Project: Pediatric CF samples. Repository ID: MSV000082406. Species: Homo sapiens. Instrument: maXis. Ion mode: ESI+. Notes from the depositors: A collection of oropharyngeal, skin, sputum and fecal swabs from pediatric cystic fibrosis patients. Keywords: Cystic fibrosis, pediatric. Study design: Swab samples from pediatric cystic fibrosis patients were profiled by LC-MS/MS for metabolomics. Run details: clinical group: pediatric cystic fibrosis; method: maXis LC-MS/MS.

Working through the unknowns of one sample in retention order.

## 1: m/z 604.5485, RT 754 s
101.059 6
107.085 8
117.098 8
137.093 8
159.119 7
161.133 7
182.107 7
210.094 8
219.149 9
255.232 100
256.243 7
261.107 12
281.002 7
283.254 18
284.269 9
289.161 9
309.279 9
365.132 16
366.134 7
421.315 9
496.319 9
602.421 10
By mass alone: 161.133 C12H17+, 107.085 C8H11+. Ranked ion formulas (unconfirmed): C35H74NO6+, score 0.15.

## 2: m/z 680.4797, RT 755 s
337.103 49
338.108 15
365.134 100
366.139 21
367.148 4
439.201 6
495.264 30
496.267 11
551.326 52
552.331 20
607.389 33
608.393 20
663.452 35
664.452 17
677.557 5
Tentative composition C42H67NO4P+. A better scan would help confirm this.

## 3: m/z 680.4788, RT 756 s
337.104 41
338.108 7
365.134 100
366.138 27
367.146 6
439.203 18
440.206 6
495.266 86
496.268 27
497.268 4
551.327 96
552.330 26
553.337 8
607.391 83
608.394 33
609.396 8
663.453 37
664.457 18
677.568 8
Tentative composition C42H67NO4P+. Likely class: Organic phosphoric acids and derivatives. A better scan would help confirm this. Estimated probability 0.84.
Fragment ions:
- m/z 439.203 C26H32O4P+
- m/z 495.266 C30H40O4P+
- m/z 551.327 C34H48O4P+
- m/z 607.391 C38H56O4P+
- m/z 663.453 C42H64O4P+

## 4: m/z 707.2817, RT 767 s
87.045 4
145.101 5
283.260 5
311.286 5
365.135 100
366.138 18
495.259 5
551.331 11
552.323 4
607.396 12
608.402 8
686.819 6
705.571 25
Tentative composition C40H44NaO10+. Estimated probability 0.58.
Fragment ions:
- m/z 145.101 C11H13+
- m/z 365.135 C20H22NaO5+

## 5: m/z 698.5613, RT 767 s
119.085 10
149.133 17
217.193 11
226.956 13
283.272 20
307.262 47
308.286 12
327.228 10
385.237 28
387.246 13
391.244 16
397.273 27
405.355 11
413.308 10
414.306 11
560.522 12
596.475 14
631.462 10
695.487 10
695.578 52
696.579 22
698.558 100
By mass alone: 149.133 C11H17+, 119.085 C9H11+.

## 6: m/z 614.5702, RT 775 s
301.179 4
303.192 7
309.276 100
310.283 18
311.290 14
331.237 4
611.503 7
Ion C37H76NO5+, likely [M+NH4]+ of C37H72O5; structure open. Estimated probability 0.80.
Fragment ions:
- m/z 309.276 C20H37O2+

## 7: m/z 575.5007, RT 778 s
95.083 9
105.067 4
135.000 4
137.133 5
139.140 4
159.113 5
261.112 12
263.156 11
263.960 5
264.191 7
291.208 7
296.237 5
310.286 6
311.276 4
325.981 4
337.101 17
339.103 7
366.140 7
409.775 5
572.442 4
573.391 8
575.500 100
Tentative composition C35H68NaO4+. This ion alone may not settle the call.

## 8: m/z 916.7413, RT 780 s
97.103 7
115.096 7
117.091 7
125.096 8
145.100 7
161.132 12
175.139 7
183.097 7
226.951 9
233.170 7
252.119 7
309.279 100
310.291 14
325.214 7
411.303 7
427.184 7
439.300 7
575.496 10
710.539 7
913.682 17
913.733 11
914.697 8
Tentative composition C59H98NO6+.
Fragment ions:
- m/z 117.091 C6H13O2+
- m/z 125.096 C8H13O+
- m/z 145.100 C11H13+
- m/z 161.132 C12H17+
- m/z 309.279 C20H37O2+
- m/z 325.214 C22H29O2+
- m/z 411.303 C31H39+
- m/z 439.300 C32H39O+

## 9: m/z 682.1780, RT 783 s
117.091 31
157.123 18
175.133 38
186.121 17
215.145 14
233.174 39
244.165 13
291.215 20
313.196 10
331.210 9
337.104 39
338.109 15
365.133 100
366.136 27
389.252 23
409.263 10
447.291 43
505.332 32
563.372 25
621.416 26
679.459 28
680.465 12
By mass alone: 157.123 C9H17O2+, 117.091 C6H13O2+.

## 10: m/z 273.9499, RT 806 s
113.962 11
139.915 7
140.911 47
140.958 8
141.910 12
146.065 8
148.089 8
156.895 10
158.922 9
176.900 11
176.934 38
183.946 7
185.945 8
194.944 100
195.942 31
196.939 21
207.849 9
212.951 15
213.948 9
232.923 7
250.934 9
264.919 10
Likely inorganic or metal-containing ion. Estimated probability 0.65.

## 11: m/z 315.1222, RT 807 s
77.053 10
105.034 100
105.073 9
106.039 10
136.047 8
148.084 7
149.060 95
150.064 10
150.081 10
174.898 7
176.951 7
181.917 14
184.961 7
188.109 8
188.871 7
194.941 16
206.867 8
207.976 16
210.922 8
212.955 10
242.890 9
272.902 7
Likely Diethylene glycol dibenzoate, O=C(OCCOCCOC(=O)c1ccccc1)c1ccccc1 or a close isomer (C18H18O5, [M+H]+). Estimated probability 0.75.
Fragment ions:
- m/z 105.034 C7H5O+
- m/z 149.060 C9H9O2+
Structure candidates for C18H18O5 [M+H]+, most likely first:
- Diethylene glycol dibenzoate, O=C(OCCOCCOC(=O)c1ccccc1)c1ccccc1 0.50
- 2-[2-(2-benzoyloxyethoxy)ethyl]benzoic acid, O=C(OCCOCCc1ccccc1C(=O)O)c1ccccc1 0.07
- other 0.43
